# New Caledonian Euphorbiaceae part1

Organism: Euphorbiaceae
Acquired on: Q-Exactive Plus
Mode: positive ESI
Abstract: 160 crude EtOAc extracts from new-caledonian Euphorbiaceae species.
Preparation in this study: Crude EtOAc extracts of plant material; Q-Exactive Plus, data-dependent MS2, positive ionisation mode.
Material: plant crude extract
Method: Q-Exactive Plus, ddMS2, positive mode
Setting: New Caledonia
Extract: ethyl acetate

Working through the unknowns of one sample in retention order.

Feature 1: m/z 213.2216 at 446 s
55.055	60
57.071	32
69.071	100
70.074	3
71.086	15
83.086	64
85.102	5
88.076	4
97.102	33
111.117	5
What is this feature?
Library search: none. No formula scored well. Fragments with one fitting formula: 111.117 C8H15+, 97.102 C7H13+, 83.086 C6H11+, 71.086 C5H11+, 69.071 C5H9+.

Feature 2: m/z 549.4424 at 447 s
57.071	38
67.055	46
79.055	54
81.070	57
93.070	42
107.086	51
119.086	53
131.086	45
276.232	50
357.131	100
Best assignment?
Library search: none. No formula scored well. Fragments with one fitting formula: 131.086 C10H11+, 119.086 C9H11+, 107.086 C8H11+, 93.070 C7H9+, 81.070 C6H9+, 79.055 C6H7+, 67.055 C5H7+, 57.071 C4H9+.

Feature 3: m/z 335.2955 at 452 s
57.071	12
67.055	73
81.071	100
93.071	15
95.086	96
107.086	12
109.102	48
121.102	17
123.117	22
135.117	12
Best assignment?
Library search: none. No formula scored well. Fragments with one fitting formula: 135.117 C10H15+, 123.117 C9H15+, 109.102 C8H13+, 107.086 C8H11+, 95.086 C7H11+, 93.071 C7H9+, 81.071 C6H9+.
